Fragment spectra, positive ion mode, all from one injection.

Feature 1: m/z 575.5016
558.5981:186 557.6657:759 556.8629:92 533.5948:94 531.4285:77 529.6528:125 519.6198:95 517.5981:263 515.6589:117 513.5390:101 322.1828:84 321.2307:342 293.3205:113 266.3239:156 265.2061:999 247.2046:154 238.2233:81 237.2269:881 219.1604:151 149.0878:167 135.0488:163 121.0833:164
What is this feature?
Ion formula probably C37H67O4+. It comes off at 2559 s.

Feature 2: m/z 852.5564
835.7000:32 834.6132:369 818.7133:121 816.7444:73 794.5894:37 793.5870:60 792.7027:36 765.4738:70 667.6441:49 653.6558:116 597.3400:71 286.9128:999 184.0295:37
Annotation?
Ion formula probably C43H83NO13P+. Some main peaks are unassigned, so the spectrum may be mixed. It comes off at 2586 s.

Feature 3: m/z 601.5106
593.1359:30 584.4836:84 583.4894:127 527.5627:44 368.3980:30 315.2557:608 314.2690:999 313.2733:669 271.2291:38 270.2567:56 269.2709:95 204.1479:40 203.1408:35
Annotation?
Candidate ion formulas, none certain: C34H69N2O6+ (62% of fragment height). It comes off at 2607 s.

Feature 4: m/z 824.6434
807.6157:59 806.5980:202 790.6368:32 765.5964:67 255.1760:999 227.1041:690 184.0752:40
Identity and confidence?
Ion formula C44H90NO12+; adduct and structure open. A better scan would help confirm this. It comes off at 2683 s.

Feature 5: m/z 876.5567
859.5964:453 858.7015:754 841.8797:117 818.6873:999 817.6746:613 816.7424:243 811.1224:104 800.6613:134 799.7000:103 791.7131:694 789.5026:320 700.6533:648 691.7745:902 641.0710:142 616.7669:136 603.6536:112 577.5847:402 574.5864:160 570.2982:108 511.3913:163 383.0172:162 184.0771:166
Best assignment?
Ion formula probably C45H83NO13P+. Some main peaks are unassigned, so the spectrum may be mixed. It comes off at 2721 s.

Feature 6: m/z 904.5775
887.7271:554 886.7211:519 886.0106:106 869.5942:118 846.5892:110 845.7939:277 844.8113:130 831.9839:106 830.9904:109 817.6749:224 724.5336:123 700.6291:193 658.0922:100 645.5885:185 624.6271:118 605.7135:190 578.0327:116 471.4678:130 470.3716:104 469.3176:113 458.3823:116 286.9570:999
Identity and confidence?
Ion formula probably C47H85NO13P+. The selected precursor is its M+2 isotope peak. It comes off at 2745 s.

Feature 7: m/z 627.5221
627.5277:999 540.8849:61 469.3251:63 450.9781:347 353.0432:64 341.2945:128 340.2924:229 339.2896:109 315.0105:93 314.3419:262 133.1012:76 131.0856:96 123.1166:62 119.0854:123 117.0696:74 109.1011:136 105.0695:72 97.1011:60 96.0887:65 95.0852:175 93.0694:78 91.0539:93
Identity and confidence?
Fragments with one fitting formula: 133.1012 C10H13+, 131.0856 C10H11+, 123.1166 C9H15+, 119.0854 C9H11+, 117.0696 C9H9+, 109.1011 C8H13+, 105.0695 C8H9+, 97.1011 C7H13+, 95.0852 C7H11+, 93.0694 C7H9+, 91.0539 C7H7+. Possible markers: 91.0539 (benzyl or tropylium). It comes off at 2746 s.

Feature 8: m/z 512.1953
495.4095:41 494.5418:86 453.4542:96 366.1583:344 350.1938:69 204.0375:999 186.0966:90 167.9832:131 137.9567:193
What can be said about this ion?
Ion formula C20H34NO14+; adduct and structure open. A better scan would help confirm this. Some main peaks are unassigned, so the spectrum may be mixed. It comes off at 2837 s.

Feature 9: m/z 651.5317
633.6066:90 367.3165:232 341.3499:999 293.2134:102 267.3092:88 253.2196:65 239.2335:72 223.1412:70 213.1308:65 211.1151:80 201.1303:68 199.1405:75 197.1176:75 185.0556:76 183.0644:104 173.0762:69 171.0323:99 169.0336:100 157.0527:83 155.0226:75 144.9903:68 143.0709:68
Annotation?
Ion formula C43H71O4+; adduct and structure open. A better scan would help confirm this. Some main peaks are unassigned, so the spectrum may be mixed. It comes off at 2939 s.

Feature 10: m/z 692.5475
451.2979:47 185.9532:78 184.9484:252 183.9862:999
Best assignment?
Reads as inorganic or metal-containing ion. It comes off at 3200 s.

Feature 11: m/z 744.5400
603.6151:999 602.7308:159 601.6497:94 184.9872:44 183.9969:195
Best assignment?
Ion formula probably C41H77NO8P+. The selected precursor is its M+2 isotope peak. It comes off at 3265 s.

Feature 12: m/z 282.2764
282.2794:999[precursor] 265.2528:416[C18H33O+ loss of NH3] 247.2423:606[C18H31+ loss of H2O + NH3] 177.1639:170 163.1483:259 149.1327:365[C11H17+] 142.1228:172[C8H16NO+] 139.1120:187[C9H15O+] 135.1170:452[C10H15+] 128.1070:288[C7H14NO+] 125.0962:223[C8H13O+] 123.1169:161[C9H15+] 121.1012:346[C9H13+] 114.0914:433[C6H12NO+] 111.1168:371[C8H15+] 111.0804:233[C7H11O+] 109.1011:292[C8H13+] 107.0854:199[C8H11+] 100.0755:290[C5H10NO+] 97.1010:648[C7H13+] 97.0646:206[C6H9O+] 95.0854:353[C7H11+]
Best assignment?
A weak lead: FA 18:1 amide, C18H35NO, [M+H]+. It comes off at 3400 s.

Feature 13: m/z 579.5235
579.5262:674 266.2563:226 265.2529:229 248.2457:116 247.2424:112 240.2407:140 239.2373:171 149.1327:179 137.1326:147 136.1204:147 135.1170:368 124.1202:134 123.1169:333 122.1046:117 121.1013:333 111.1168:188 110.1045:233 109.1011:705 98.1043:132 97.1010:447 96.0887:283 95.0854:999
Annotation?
Candidate ion formulas, none certain: C39H67N2O+ (64% of fragment height). Fragments with one fitting formula: 149.1327 C11H17+, 137.1326 C10H17+, 135.1170 C10H15+, 123.1169 C9H15+, 121.1013 C9H13+, 111.1168 C8H15+, 109.1011 C8H13+, 97.1010 C7H13+, 95.0854 C7H11+. It comes off at 3686 s.

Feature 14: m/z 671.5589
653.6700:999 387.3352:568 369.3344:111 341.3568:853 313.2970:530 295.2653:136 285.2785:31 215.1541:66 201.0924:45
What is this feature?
Ion formula probably C43H75O5+. A better scan would help confirm this. Some main peaks are unassigned, so the spectrum may be mixed. It comes off at 3723 s.

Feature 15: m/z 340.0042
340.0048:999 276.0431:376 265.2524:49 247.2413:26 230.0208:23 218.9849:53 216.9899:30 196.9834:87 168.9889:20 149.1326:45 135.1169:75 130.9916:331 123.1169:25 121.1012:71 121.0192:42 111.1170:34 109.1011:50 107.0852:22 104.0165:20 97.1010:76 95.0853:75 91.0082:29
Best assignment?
Candidate ion formulas, none certain: C12H10N3O5S2+ (52% of fragment height). Fragments with one fitting formula: 135.1169 C10H15+, 123.1169 C9H15+, 121.1012 C9H13+, 111.1170 C8H15+, 109.1011 C8H13+, 107.0852 C8H11+, 97.1010 C7H13+, 95.0853 C7H11+. It comes off at 3742 s.

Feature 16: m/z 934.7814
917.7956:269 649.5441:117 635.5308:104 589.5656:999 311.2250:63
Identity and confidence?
Ion formula probably C60H104NO6+. It comes off at 4199 s.

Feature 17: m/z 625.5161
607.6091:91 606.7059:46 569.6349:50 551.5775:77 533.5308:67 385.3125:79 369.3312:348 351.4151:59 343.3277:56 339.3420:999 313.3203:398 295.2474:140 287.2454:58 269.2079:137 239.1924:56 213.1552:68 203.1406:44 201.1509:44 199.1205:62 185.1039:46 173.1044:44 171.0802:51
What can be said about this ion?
Ion formula C41H69O4+; adduct and structure open. A better scan would help confirm this. Some main peaks are unassigned, so the spectrum may be mixed. It comes off at 4236 s.

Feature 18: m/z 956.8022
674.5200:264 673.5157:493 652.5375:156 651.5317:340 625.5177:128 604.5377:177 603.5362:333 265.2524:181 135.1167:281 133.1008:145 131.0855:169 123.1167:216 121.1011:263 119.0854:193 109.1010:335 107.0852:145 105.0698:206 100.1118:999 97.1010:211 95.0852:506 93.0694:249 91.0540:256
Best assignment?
Fragments with one fitting formula: 135.1167 C10H15+, 133.1008 C10H13+, 131.0855 C10H11+, 123.1167 C9H15+, 121.1011 C9H13+, 119.0854 C9H11+, 109.1010 C8H13+, 107.0852 C8H11+, 105.0698 C8H9+, 100.1118 C6H14N+, 97.1010 C7H13+, 95.0852 C7H11+, 93.0694 C7H9+, 91.0540 C7H7+. Possible markers: 91.0540 (benzyl or tropylium). It comes off at 4245 s.

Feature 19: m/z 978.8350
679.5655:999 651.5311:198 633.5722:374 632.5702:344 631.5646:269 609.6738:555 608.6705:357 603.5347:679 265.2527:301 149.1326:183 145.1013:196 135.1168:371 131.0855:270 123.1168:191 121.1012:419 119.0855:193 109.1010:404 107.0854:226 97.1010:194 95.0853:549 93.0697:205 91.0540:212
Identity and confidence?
Ion formula probably C63H110NO6+. The selected precursor is its M+2 isotope peak. It comes off at 4266 s.

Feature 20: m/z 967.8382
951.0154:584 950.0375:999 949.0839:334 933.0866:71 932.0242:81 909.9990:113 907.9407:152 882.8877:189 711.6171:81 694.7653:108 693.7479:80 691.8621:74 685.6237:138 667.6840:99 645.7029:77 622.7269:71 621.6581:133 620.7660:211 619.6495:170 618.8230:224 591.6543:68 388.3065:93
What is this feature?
Ion formula probably C61H111N2O6+. This ion alone may not settle the call. It comes off at 4267 s.

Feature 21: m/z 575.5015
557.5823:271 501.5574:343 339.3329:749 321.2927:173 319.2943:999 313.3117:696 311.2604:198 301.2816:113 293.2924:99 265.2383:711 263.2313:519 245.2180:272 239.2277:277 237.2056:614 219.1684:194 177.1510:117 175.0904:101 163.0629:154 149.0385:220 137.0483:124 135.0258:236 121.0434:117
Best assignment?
Ion formula probably C37H67O4+. It comes off at 4290 s.

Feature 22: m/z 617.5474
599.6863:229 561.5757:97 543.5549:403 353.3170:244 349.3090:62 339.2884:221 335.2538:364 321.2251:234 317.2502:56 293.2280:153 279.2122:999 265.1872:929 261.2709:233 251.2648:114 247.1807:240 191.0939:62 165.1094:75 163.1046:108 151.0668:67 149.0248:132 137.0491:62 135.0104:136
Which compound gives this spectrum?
Ion formula probably C40H73O4+. It comes off at 4301 s.

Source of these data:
Sample origin: Homo sapiens
Acquired on: LTQ Orbitrap Velos
Study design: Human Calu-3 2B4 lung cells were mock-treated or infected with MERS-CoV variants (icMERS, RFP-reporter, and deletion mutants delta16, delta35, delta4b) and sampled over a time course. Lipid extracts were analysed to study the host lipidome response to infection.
Treatment: icMERS-CoV infection
Time: 0 hours
Method: lipidomics, positive mode
Material: Calu-3 2B4 cells
Study: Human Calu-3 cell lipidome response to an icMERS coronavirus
